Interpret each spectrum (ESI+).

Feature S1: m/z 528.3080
  104.1085|66 <C5H14NO+>
  184.0742|66 <C5H15NO4P+>
  240.1030|48 <C15H14NO2+>
  340.2884|49 <C20H38NO3+>
  356.2942|72
  387.2893|382 <C25H39O3+>
  388.2912|108
  510.3022|268 <C27H45NO6P+ (H2O lost)>
  511.3065|49
  528.3102|999 <C27H47NO7P+ precursor>
Result: Tentative composition C27H47NO7P+. Likely class: Glycerophospholipids. (p = 0.74). Retention 487 s.

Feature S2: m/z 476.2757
  195.0010|63
  313.2740|163 <C19H37O3+>
  337.2775|46
  339.2445|41
  339.2912|407 <C19H40NaO3+>
  415.2201|68
  433.2337|449 <C19H39NaO7P+ (C2H5N lost)>
  434.2331|65 <C18H38NNaO7P+ (C3H6 lost)>
  473.7597|71
  476.2744|999 <C21H44NNaO7P+ precursor>
Result: Likely the lipid LPE 16:0 (C21H44NO7P, [M+Na]+). (p = 0.73). Retention 491 s.

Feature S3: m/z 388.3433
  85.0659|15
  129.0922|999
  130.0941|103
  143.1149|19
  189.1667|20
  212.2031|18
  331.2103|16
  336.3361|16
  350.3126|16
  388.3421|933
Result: Ranked ion formulas (unconfirmed): C22H46NO4+ (score 0.65, explains 39%). Retention 501 s.

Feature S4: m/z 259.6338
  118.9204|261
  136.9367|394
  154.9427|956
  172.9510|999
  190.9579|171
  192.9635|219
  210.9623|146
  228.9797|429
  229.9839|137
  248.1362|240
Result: Likely inorganic or metal-containing ion. This scan alone may not settle the call. (p = 0.78). Retention 504 s.

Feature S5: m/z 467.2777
  155.0113|280 <C3H8O5P+>
  313.2756|999 <C19H37O3+>
  314.2789|162
  327.2891|666 <C20H39O3+>
  328.2912|164
  423.2922|296 <C21H44O6P+ (CO2 lost)>
  448.3226|121
  449.2642|113
  450.2995|191
  464.3094|86
Result: Tentatively the lipid LPG 16:0 (C22H45O9P, [M+H-H2O]+). (p = 0.55). Retention 510 s.

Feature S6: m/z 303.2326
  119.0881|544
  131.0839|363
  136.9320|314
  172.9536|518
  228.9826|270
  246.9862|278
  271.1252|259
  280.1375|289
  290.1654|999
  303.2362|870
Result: Tentative composition C20H31O2+. Much of the strong signal is not assigned to this ion. Retention 513 s.

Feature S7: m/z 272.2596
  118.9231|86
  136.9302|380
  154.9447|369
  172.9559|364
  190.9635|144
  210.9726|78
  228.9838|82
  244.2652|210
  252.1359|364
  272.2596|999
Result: Composition C16H34NO2+; not identified further. This scan alone may not settle the call. Much of the strong signal is not assigned to this ion. Retention 515 s.

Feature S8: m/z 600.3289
  106.0511|106 <C3H8NO3+>
  173.0237|113
  184.0747|428 <C5H15NO4P+>
  341.3057|999 <C21H41O3+>
  342.3121|253
  415.3174|312
  416.3233|107
  582.3167|122
  598.3879|257
  600.3236|377
Result: Tentative composition C30H51NO9P+. Likely class: Glycerophospholipids. (p = 0.57). Retention 523 s.

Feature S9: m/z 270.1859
  172.1144|104 <C12H14N+ (C6H10O lost)>
  184.1124|340 <C13H14N+ (C5H10O lost)>
  198.1312|71
  200.1429|213
  214.1602|234 <C15H20N+ (C3H4O lost)>
  242.1911|653 <C17H24N+ (CO lost)>
  243.1947|175
  244.2657|152
  254.2492|91
  270.1860|999 <C18H24NO+ precursor>
Result: Ion C18H24NO+, likely [M+H]+ of C18H23NO; structure open. This scan alone may not settle the call. (p = 0.72). Retention 523 s.
Structure candidates for C18H23NO [M+H]+, most likely first: 6-tert-butyl-9-ethyl-3,4-dihydro-2H-carbazol-1-one, CCn1c2c(c3cc(C(C)(C)C)ccc31)CCCC2=O, p=10% | CCCn1c2c(c3c(C=O)cccc31)CCC(C)(C)C2, p=9% | something else, p=81%

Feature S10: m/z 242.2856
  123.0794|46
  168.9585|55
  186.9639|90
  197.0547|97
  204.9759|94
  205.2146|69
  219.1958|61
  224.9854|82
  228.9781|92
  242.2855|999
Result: Tentative composition C16H36N+. This scan alone may not settle the call. Retention 525 s.

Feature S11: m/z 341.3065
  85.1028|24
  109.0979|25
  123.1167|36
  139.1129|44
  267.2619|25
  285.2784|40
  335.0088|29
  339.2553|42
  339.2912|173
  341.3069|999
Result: Tentative composition C21H41O3+. Retention 526 s.

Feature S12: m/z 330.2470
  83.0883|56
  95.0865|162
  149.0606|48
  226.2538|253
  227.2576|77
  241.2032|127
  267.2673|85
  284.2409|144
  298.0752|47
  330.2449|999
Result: Small ions: 95.0865 C7H11+. Ranked ion formulas (unconfirmed): C18H36NO2S+ (score 0.39, explains 45%). Retention 529 s.

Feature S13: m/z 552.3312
  106.0512|247 <C3H8NO3+>
  155.0097|178
  184.0730|424 <C5H15NO4P+>
  367.3213|999 <C23H43O3+>
  368.3263|317
  380.3214|172
  447.2909|178 <C23H44O6P+>
  534.3193|248 <C26H49NO8P+ (H2O lost)>
  550.3806|141
  552.3302|690 <C26H51NO9P+ precursor>
Result: Ion C26H51NO9P+, likely [M+H]+ of C26H50NO9P; structure open. Likely class: Glycerophospholipids. (p = 0.96). Retention 548 s.

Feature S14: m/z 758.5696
  125.0010|32
  184.0742|999 <C5H15NO4P+>
  185.0781|51
  758.5696|218 <C42H81NO8P+ precursor>
Result: Tentatively the lipid PC 34:2 (C42H80NO8P, [M+H]+). (p = 0.54). Retention 553 s.

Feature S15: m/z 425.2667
  81.0709|55 <C6H9+>
  109.1031|57 <C8H13+>
  113.0004|279 <CH6O4P+>
  169.0270|745 <C4H10O5P+>
  187.0329|95
  313.2737|999 <C19H37O3+>
  314.2802|167
  407.2603|599 <C20H40O6P+ (H2O lost)>
  423.2504|54
  423.3695|74
Result: Tentatively CCCCCCCCCCCCCCCC(=O)OCC(O)COP(=O)(O)OC or a related isomer (C20H41O7P, [M+H]+). Likely class: Glycerophospholipids. (p = 0.52). Retention 558 s.
Structure candidates for C20H41O7P [M+H]+, most likely first: CCCCCCCCCCCCCCCC(=O)OCC(O)COP(=O)(O)OC, p=38% | CCCCCCCCCCCCCCCC(=O)OC(CO)COP(=O)(O)OC (in silico), p=4% | something else, p=58%

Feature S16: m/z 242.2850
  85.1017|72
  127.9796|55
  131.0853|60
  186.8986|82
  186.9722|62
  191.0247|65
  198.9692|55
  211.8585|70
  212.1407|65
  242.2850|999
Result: Tentative composition C16H36N+. Retention 560 s.

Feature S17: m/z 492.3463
  219.1770|44 <C15H23O+>
  226.2507|74
  320.3313|408 <C22H42N+>
  321.3329|74
  338.3446|102 <C22H44NO+>
  355.3203|230 <C22H43O3+>
  474.3387|68 <C25H49NO5P+ (H2O lost)>
  478.3258|64
  490.4258|96
  492.3447|999 <C25H51NO6P+ precursor>
Result: Tentative composition C25H51NO6P+. (p = 0.71). Retention 561 s.

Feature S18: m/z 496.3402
  125.0001|61 <C2H6O4P+>
  155.0092|89
  184.0749|323 <C5H15NO4P+>
  355.3224|495 <C22H43O3+>
  356.3284|92
  439.3544|90
  478.3318|152 <C24H49NO6P+ (H2O lost)>
  479.3374|83
  493.3520|207
  496.3435|999 <C24H51NO7P+ precursor>
Result: Tentative composition C24H51NO7P+. Likely class: Glycerophospholipids. (p = 0.89). Retention 562 s.

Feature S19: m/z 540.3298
  88.0406|185 <C3H6NO2+>
  106.0501|178 <C3H8NO3+>
  155.0127|170
  184.0754|148
  355.3220|999 <C22H43O3+>
  356.3280|163
  368.3132|190
  522.3226|224 <C25H49NO8P+ (H2O lost)>
  538.3832|173
  540.3309|474 <C25H51NO9P+ precursor>
Result: Likely the lipid LPS 19:0 (C25H50NO9P, [M+H]+). (p = 0.85). Retention 562 s.

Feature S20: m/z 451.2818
  113.0013|304 <CH6O4P+>
  135.1129|58
  169.0262|566 <C4H10O5P+>
  184.0732|72
  187.0339|99
  265.2556|105 <C18H33O+>
  339.2886|999
  340.2976|107
  433.2721|373 <C22H42O6P+ (H2O lost)>
  434.2773|77
Result: Composition C22H44O7P+; not identified further. Likely class: Glycerophospholipids. (p = 0.91). Retention 567 s.

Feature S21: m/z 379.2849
  119.0870|138 <C9H11+>
  133.1012|144 <C10H13+>
  189.1629|151
  203.1811|280 <C15H23+>
  269.2265|229 <C20H29+>
  287.2121|148
  287.2387|536 <C20H31O+ (C3H8O3 lost)>
  288.2390|164
  377.2647|380
  379.2836|999 <C23H39O4+ precursor>
Result: Ion C23H39O4+, likely [M+H]+ of C23H38O4; structure open. (p = 0.95). Retention 575 s.

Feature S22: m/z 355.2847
  81.0691|84 <C6H9+>
  109.1013|215 <C8H13+>
  123.1201|104
  133.1023|92 <C10H13+>
  151.1511|101
  245.2264|224 <C18H29+>
  263.2393|409 <C18H31O+ (C3H8O3 lost)>
  264.2429|157
  337.2818|175
  355.2846|999 <C21H39O4+ precursor>
Result: Likely the lipid MG 18:2 (C21H38O4, [M+H]+). (p = 0.88). Retention 576 s.

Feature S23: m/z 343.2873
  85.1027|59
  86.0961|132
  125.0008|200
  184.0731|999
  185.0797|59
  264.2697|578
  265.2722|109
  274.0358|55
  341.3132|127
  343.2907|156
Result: Small ions: 86.0961 C5H12N+, 85.1027 C6H13+. Retention 595 s.

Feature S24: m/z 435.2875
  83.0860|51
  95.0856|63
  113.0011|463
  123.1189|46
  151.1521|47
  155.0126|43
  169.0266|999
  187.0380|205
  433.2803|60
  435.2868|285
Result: Small ions: 83.0860 C6H11+. Ranked ion formulas (unconfirmed): C22H44O6P+ (score 0.40, explains 67%). Retention 599 s.

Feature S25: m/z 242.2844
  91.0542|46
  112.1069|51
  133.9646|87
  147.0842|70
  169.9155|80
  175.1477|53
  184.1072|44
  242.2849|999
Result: Tentative composition C16H36N+. Retention 607 s.

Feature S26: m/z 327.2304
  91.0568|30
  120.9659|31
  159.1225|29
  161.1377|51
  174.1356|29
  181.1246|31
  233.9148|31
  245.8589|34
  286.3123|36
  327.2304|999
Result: Composition C20H32NaO2+; not identified further. This ion alone may not settle the call. Retention 607 s.

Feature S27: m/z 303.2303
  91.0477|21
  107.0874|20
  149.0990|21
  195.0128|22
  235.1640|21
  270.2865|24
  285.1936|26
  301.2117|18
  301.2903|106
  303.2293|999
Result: Composition C18H32NaO2+; not identified further. This ion alone may not settle the call. Retention 614 s.

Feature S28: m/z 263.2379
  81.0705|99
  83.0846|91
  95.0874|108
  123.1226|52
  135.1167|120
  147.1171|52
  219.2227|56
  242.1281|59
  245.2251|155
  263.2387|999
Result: Composition C18H31O+; not identified further. Retention 615 s.

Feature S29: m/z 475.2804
  85.1066|16
  134.9827|135 <CH5NaO4P+>
  341.3045|127 <C21H41O3+>
  342.3059|41
  345.1999|19
  381.3035|29
  422.9374|15
  435.3057|19
  457.2725|24 <C22H43NaO6P+ (H2O lost)>
  475.2816|999 <C22H45NaO7P+ precursor>
Result: [M+Na]+ of C22H45O7P; probably CCCCCCCCCCCCCCCCCC(=O)OCC(O)COP(=O)(O)OC or a near isomer. Likely class: Glycerophospholipids. (p = 0.73). Retention 628 s.
Structure candidates for C22H45O7P [M+Na]+, most likely first: CCCCCCCCCCCCCCCCCC(=O)OCC(O)COP(=O)(O)OC, p=73% | something else, p=27%

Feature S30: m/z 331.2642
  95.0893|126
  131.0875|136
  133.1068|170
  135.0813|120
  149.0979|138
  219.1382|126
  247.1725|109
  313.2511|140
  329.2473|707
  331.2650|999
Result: Composition C22H35O2+; not identified further. Retention 630 s.

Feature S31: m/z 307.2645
  81.0713|85 <C6H9+>
  95.0857|192 <C7H11+>
  97.1017|52 <C7H13+>
  109.1013|53 <C8H13+>
  123.1169|59 <C9H15+>
  137.1317|56
  195.1388|52 <C12H19O2+>
  209.1555|44 <C13H21O2+ (C7H14 lost)>
  289.2522|64 <C20H33O+ (H2O lost)>
  307.2638|999 <C20H35O2+ precursor>
Result: Ion C20H35O2+, likely [M+H]+ of C20H34O2; structure open. (p = 0.78). Retention 631 s.

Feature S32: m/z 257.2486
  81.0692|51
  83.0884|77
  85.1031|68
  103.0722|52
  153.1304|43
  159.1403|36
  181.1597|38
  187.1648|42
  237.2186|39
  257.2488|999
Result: Tentative composition C16H33O2+. Retention 637 s.

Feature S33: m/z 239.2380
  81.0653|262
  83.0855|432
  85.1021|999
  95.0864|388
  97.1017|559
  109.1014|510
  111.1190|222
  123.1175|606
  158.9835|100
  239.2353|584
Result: Ranked ion formulas (unconfirmed): C16H31O+ (score 0.93, explains 58%). Under C16H31O+: assigned ions: 123.1175 C9H15+, 109.1014 C8H13+, 97.1017 C7H13+, 95.0864 C7H11+, 85.1021 C6H13+, 83.0855 C6H11+. Retention 640 s.

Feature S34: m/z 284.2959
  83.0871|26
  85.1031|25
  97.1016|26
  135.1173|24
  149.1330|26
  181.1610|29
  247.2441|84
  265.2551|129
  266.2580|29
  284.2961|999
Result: Composition C18H38NO+; not identified further. Retention 648 s.

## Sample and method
Source: Mus musculus
Mass spectrometer: maXis
Preparation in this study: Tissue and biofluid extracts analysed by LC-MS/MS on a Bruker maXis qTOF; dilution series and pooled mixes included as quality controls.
Run details: treatment: saline, Streptococcus; material: colon
Dataset: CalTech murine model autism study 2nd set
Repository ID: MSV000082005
